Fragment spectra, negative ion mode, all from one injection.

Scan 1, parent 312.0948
134.0472 : 999 [C5H4N5- (loss of C6H10O6)]
266.0893 : 144 [C10H12N5O4- (loss of CH2O2)]
What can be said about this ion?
The ion is C11H14N5O6-. Likely class: Purine nucleosides.

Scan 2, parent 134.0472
92.0255 : 89 [C4H2N3- (loss of CH2N2)]
107.0365 : 368 [C4H3N4- (loss of HCN)]
134.0473 : 999 [precursor]
What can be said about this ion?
[M-H]- of C5H5N5: Adenine, Nc1nc[nH]c2ncnc1-2.
Candidates for C5H5N5 [M-H]-, with the chance of each: Adenine, Nc1nc[nH]c2ncnc1-2 0.95; other 0.05

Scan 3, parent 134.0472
92.0255 : 82 [C4H2N3- (loss of CH2N2)]
107.0365 : 356 [C4H3N4- (loss of HCN)]
134.0474 : 999 [precursor]
Identity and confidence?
[M-H]- of C5H5N5: Adenine, Nc1nc[nH]c2ncnc1-2.
Candidates for C5H5N5 [M-H]-, with the chance of each: Adenine, Nc1nc[nH]c2ncnc1-2 0.95; other 0.05

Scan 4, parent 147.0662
85.0294 : 999 [C4H5O2- (loss of C2H6O2)]
101.0244 : 476 [C4H5O3- (loss of C2H6O)]
147.0664 : 667 [precursor]
Which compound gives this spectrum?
Ion C6H11O4-, likely [M-H]- of C6H12O4; structure open.
Candidates for C6H12O4 [M-H]-, with the chance of each: Abequose, CC1OC(O)C(O)CC1O 0.12; deoxyquinovose, CC(O)C(O)C(O)CC=O 0.10; 2-methoxy-5-methyloxolane-3,4-diol, COC1OC(C)C(O)C1O 0.06; 2,3,4-trihydroxy-2-methylpentanal, CC(O)C(O)C(C)(O)C=O 0.04; other 0.68

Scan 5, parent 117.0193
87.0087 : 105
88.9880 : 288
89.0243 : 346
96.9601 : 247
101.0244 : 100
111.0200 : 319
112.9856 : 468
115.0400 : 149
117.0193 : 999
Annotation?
Ion C4H5O4-, likely [M-H]- of C4H6O4; structure open.

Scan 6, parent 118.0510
72.0089 : 884 [C2H2NO2- (loss of C2H6O)]
74.0245 : 999 [C2H4NO2- glycinate]
What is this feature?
[M-H]- of C4H9NO3: threonine, CC(O)C(N)C(=O)O. Likely class: Carboxylic acids and derivatives.
Candidates for C4H9NO3 [M-H]-, with the chance of each: threonine, CC(O)C(N)C(=O)O 0.93; other 0.07

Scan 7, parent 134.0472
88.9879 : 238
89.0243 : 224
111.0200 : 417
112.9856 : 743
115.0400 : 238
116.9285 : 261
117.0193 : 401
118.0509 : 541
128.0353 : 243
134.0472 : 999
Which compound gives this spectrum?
The ion is C5H4N5-. A better scan would help confirm this. Much of the strong signal is not assigned to this ion.

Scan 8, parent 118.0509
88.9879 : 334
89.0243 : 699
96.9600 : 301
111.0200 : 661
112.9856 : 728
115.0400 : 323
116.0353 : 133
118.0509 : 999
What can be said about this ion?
Ion C4H8NO3-, likely [M-H]- of C4H9NO3; structure open.
